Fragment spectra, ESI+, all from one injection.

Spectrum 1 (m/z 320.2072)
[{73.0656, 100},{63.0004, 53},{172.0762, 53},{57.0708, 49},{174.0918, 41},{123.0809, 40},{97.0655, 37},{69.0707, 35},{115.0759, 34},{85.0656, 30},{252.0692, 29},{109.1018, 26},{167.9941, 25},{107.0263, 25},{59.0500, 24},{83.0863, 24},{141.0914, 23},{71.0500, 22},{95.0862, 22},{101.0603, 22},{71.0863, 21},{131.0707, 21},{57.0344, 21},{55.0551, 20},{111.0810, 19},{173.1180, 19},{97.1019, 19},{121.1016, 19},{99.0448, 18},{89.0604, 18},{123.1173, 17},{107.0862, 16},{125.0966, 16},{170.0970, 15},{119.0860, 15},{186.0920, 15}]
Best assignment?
Fragments with one fitting formula: 173.1180 C9H17O3+, 131.0707 C6H11O3+, 125.0966 C8H13O+, 123.1173 C9H15+, 119.0860 C9H11+, 115.0759 C6H11O2+, 111.0810 C7H11O+, 109.1018 C8H13+, 107.0862 C8H11+, 101.0603 C5H9O2+, 99.0448 C5H7O2+, 97.1019 C7H13+, 97.0655 C6H9O+, 95.0862 C7H11+, 89.0604 C4H9O2+, 85.0656 C5H9O+, 83.0863 C6H11+, 73.0656 C4H9O+, 71.0863 C5H11+, 71.0500 C4H7O+, 69.0707 C5H9+, 59.0500 C3H7O+, 57.0708 C4H9+, 57.0344 C3H5O+, 55.0551 C4H7+. Often a marker: 89.0604 (polyethylene glycol unit); isomers are possible. Observed at 24.4 min.

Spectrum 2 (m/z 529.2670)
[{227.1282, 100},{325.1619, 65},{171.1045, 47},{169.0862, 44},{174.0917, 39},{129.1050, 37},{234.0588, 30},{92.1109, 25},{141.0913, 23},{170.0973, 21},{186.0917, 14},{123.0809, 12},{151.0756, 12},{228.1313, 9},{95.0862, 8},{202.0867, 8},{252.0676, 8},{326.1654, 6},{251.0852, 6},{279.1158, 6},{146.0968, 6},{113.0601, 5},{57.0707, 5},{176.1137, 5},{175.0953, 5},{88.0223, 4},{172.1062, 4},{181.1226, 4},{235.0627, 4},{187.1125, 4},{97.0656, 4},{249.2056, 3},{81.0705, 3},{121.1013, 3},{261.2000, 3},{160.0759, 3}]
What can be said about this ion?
Fragments with one fitting formula: 146.0968 C10H12N+, 123.0809 C8H11O+, 95.0862 C7H11+. Observed at 24.4 min.

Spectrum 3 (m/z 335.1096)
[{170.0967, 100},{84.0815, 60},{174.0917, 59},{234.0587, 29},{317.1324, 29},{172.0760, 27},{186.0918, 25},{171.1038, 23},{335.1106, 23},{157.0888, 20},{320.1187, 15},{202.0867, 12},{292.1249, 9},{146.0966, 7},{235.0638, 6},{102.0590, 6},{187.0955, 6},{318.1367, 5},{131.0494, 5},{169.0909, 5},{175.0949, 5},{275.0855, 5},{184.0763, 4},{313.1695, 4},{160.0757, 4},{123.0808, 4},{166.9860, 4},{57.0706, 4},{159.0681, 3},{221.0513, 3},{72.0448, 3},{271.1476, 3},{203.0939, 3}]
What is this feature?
Fragments with one fitting formula: 84.0815 C5H10N+. Often a marker: 84.0815 (lysine or pipecolate immonium); isomers are possible. Observed at 24.4 min.

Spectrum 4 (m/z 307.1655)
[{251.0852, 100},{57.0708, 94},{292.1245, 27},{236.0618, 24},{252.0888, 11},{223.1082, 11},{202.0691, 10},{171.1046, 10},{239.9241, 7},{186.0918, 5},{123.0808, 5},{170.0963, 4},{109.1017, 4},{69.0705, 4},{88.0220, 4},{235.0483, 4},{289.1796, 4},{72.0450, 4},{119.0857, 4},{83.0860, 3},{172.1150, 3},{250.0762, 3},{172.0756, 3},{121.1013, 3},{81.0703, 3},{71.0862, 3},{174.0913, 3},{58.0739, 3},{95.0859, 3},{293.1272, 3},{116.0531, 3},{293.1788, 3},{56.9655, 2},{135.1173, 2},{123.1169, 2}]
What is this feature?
Best ion formula, uncertain: C16H23N2O4+. The call may need more than this one scan. Observed at 24.4 min.

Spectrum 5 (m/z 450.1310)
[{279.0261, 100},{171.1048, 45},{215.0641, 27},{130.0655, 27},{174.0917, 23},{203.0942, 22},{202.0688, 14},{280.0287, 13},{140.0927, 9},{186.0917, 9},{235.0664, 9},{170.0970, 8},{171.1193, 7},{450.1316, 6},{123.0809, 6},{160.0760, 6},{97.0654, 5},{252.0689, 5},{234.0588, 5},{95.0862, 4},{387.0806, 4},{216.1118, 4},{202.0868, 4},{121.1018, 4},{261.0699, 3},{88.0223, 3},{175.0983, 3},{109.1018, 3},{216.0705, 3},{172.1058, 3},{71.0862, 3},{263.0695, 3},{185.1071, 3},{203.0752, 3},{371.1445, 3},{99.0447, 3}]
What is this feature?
Fragments with one fitting formula: 130.0655 C9H8N+, 123.0809 C8H11O+, 97.0654 C6H9O+. Often a marker: 130.0655 (indole methylene); isomers are possible. Observed at 24.4 min.

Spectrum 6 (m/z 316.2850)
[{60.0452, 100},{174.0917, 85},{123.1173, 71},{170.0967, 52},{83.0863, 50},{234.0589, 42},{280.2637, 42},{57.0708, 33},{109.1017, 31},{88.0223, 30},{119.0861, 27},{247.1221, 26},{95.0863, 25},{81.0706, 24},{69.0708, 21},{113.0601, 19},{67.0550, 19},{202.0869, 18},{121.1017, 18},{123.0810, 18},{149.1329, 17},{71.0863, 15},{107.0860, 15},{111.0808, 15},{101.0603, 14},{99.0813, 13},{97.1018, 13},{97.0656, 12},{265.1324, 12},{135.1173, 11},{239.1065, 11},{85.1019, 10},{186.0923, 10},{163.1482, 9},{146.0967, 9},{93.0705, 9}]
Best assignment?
Best ion formula, uncertain: C18H38NO3+. Confidence 0.86. Observed at 24.4 min.
Fragment ions: 57.0708 C4H9+; 67.0550 C5H7+; 69.0708 C5H9+; 71.0863 C5H11+; 81.0706 C6H9+; 83.0863 C6H11+; 85.1019 C6H13+; 93.0705 C7H9+; 95.0863 C7H11+; 97.0656 C6H9O+; 97.1018 C7H13+; 99.0813 C6H11O+; 101.0603 C5H9O2+; 107.0860 C8H11+; 109.1017 C8H13+; 111.0808 C7H11O+; 113.0601 C6H9O2+; 119.0861 C9H11+; 121.1017 C9H13+; 123.0810 C8H11O+; 123.1173 C9H15+; 135.1173 C10H15+; 149.1329 C11H17+; 163.1482 C12H19+

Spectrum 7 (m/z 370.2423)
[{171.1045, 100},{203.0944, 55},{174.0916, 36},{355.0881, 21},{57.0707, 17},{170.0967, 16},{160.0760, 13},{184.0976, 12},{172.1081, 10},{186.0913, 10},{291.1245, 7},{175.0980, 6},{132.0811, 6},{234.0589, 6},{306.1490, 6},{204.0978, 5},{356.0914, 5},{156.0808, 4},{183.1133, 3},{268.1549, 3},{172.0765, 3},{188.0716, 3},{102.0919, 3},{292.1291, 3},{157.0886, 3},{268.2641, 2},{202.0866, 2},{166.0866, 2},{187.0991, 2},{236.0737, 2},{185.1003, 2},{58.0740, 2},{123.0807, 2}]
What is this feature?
Formula candidates: C20H36NO3S+, score 0.23. Fragments with one fitting formula: 132.0811 C9H10N+, 57.0707 C4H9+. Observed at 24.4 min.

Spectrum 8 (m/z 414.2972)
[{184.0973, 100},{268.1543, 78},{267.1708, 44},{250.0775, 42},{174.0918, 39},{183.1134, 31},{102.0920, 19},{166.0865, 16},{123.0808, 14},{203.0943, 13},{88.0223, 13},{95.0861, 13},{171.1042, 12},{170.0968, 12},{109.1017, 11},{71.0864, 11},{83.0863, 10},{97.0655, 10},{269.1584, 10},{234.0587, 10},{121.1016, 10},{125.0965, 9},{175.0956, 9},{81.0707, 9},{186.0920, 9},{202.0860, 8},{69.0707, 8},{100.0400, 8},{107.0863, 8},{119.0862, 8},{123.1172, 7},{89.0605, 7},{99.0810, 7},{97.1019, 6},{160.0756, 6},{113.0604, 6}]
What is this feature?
Fragments with one fitting formula: 125.0965 C8H13O+, 123.1172 C9H15+, 123.0808 C8H11O+, 121.1016 C9H13+, 119.0862 C9H11+, 113.0604 C6H9O2+, 109.1017 C8H13+, 107.0863 C8H11+, 102.0920 C5H12NO+, 100.0400 C4H6NO2+, 99.0810 C6H11O+, 97.1019 C7H13+, 97.0655 C6H9O+, 95.0861 C7H11+, 89.0605 C4H9O2+, 83.0863 C6H11+, 81.0707 C6H9+, 71.0864 C5H11+, 69.0707 C5H9+. Observed at 24.4 min.

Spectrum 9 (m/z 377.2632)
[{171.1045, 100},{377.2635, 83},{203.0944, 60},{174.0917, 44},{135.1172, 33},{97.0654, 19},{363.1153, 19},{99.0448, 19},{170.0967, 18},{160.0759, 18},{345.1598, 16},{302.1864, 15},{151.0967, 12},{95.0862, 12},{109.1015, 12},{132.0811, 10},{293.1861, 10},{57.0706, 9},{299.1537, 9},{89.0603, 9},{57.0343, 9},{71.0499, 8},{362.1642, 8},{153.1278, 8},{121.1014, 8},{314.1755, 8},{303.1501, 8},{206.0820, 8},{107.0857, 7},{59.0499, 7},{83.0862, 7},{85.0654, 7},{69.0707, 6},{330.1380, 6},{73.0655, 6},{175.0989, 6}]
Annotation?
Fragments with one fitting formula: 135.1172 C10H15+, 132.0811 C9H10N+, 121.1014 C9H13+, 109.1015 C8H13+, 107.0857 C8H11+, 99.0448 C5H7O2+, 97.0654 C6H9O+, 95.0862 C7H11+, 89.0603 C4H9O2+, 85.0654 C5H9O+, 83.0862 C6H11+, 73.0655 C4H9O+, 71.0499 C4H7O+, 69.0707 C5H9+, 59.0499 C3H7O+, 57.0706 C4H9+, 57.0343 C3H5O+. Observed at 24.4 min.

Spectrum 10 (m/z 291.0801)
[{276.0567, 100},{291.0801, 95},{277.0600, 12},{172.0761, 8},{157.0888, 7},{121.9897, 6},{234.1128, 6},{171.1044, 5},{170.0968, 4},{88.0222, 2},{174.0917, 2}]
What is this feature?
C14H15N2O3S+; most likely C14H14N2O3S as [M+H]+. No structure assigned. Confidence 0.88. Observed at 24.4 min.
Fragment ions: 172.0761 C11H10NO+; 276.0567 C13H12N2O3S+•; 291.0801 precursor
Structure candidates for C14H14N2O3S [M+H]+, most likely first: CN(C)c1cccc2c(S(=O)(=O)OCC#N)cccc12 (in silico): 0.19; none of these: 0.81

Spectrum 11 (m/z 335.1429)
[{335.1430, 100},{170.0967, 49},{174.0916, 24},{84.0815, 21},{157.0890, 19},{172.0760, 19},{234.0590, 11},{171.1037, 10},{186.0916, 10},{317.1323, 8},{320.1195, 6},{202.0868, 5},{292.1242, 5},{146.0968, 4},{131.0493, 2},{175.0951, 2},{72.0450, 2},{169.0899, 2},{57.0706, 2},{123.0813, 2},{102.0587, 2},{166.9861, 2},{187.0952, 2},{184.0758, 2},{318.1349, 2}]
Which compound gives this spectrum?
Tentatively 1-[5-(dimethylamino)naphthalen-1-yl]sulfonylpiperidin-3-ol, CN(C)c1cccc2c(S(=O)(=O)N3CCCC(O)C3)cccc12 or a related isomer (C17H22N2O3S, [M+H]+). Likely class: Naphthalenes. Confidence 0.52. Observed at 24.4 min.
Fragment ions: 72.0450 C3H6NO+; 84.0815 C5H10N+; 131.0493 C9H7O+; 146.0968 C10H12N+; 157.0890 C11H11N+•; 172.0760 C11H10NO+; 186.0916 C12H12NO+; 202.0868 C12H12NO2+; 234.0590 C12H12NO2S+; 317.1323 C17H21N2O2S+ (loss of H2O); 320.1195 C16H20N2O3S+•; 335.1430 precursor
Structure candidates for C17H22N2O3S [M+H]+, most likely first: 1-[5-(dimethylamino)naphthalen-1-yl]sulfonylpiperidin-3-ol, CN(C)c1cccc2c(S(=O)(=O)N3CCCC(O)C3)cccc12: 0.41; 1-[5-(dimethylamino)naphthalen-1-yl]sulfonylpiperidin-4-ol, CN(C)c1cccc2c(S(=O)(=O)N3CCC(O)CC3)cccc12: 0.17; CN(C)c1cccc2c(S(=O)(=O)N3CCCC3CO)cccc12: 0.04; none of these: 0.38

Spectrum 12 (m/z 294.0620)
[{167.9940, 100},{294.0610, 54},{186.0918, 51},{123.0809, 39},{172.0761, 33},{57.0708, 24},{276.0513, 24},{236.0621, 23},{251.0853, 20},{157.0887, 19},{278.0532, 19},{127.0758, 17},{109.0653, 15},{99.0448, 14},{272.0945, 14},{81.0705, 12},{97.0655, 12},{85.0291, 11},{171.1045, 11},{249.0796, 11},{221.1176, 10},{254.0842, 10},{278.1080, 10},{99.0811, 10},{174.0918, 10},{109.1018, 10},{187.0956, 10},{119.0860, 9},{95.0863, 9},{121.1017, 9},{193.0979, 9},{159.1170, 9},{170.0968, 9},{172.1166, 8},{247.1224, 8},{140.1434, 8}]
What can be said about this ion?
Formula candidates: C13H12NO7+, score 0.86; C14H16NO2S2+, score 0.08. Top candidate: [M+H]+ of C13H11NO7. Assuming C13H12NO7+: main product ions: 276.0513 C13H10NO6+, 172.0761 C11H10NO+, 109.0653 C7H9O+, 99.0448 C5H7O2+, 85.0291 C4H5O2+. Precursor loses H2O to 276.0513. Observed at 24.4 min.

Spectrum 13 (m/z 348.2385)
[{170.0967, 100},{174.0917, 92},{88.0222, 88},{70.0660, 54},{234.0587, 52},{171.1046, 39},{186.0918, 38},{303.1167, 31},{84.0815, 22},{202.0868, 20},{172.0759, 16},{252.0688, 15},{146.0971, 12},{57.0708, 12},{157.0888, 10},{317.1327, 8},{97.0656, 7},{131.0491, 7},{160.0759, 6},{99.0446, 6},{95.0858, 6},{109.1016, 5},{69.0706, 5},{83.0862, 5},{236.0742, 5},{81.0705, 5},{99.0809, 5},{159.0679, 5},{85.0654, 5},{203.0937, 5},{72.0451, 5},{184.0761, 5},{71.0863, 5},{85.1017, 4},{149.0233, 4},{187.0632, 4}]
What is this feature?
Fragments with one fitting formula: 146.0971 C10H12N+, 109.1016 C8H13+, 99.0446 C5H7O2+, 97.0656 C6H9O+, 95.0858 C7H11+, 84.0815 C5H10N+, 83.0862 C6H11+, 81.0705 C6H9+, 70.0660 C4H8N+, 69.0706 C5H9+, 57.0708 C4H9+. Often a marker: 84.0815 (lysine or pipecolate immonium), 70.0660 (proline immonium); isomers are possible. Observed at 24.4 min.

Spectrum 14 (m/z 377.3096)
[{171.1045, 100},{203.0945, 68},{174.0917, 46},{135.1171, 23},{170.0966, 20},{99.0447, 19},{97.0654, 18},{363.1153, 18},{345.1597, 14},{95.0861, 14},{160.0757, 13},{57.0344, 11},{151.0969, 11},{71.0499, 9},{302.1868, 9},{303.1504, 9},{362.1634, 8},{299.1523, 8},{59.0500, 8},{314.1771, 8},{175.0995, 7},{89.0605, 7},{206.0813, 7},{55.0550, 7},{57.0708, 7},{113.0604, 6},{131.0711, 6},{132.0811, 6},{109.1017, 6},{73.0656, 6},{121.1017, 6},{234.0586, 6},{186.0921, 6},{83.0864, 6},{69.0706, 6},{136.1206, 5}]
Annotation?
Fragments with one fitting formula: 135.1171 C10H15+, 132.0811 C9H10N+, 131.0711 C6H11O3+, 121.1017 C9H13+, 113.0604 C6H9O2+, 109.1017 C8H13+, 99.0447 C5H7O2+, 97.0654 C6H9O+, 95.0861 C7H11+, 89.0605 C4H9O2+, 83.0864 C6H11+, 73.0656 C4H9O+, 71.0499 C4H7O+, 69.0706 C5H9+, 59.0500 C3H7O+, 57.0708 C4H9+, 57.0344 C3H5O+, 55.0550 C4H7+. Observed at 24.4 min.

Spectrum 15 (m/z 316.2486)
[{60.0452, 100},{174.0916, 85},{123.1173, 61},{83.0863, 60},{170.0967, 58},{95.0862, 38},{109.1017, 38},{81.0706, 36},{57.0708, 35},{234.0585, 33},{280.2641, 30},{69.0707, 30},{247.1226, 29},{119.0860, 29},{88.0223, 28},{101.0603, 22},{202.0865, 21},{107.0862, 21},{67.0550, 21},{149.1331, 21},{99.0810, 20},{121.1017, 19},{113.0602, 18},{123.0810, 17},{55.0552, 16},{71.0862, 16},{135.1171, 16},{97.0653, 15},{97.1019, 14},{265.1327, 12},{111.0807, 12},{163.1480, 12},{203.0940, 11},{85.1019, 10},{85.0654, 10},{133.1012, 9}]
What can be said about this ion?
Best ion formula, uncertain: C17H34NO4+. Confidence 0.81. Observed at 24.4 min.
Fragment ions: 55.0552 C4H7+; 57.0708 C4H9+; 67.0550 C5H7+; 69.0707 C5H9+; 71.0862 C5H11+; 81.0706 C6H9+; 83.0863 C6H11+; 85.0654 C5H9O+; 85.1019 C6H13+; 95.0862 C7H11+; 97.0653 C6H9O+; 97.1019 C7H13+; 99.0810 C6H11O+; 101.0603 C5H9O2+; 107.0862 C8H11+; 109.1017 C8H13+; 111.0807 C7H11O+; 113.0602 C6H9O2+; 119.0860 C9H11+; 121.1017 C9H13+; 123.0810 C8H11O+; 123.1173 C9H15+; 133.1012 C10H13+; 135.1171 C10H15+; 149.1331 C11H17+; 163.1480 C12H19+

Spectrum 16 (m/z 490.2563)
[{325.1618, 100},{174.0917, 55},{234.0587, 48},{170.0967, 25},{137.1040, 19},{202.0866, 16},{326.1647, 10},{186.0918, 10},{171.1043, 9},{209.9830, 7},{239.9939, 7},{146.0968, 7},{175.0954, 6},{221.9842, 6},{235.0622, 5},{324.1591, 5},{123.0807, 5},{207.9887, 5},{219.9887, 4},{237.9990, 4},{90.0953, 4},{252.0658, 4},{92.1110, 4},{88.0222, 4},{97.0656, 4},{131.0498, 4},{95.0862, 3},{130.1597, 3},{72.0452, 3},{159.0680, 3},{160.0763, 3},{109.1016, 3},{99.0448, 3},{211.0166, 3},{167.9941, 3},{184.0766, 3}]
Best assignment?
Fragments with one fitting formula: 146.0968 C10H12N+. Observed at 24.4 min.

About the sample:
Source given for the study: environmental samples
Sample metadata: method: amino acid targeted analysis; material: fracking fluid
Title: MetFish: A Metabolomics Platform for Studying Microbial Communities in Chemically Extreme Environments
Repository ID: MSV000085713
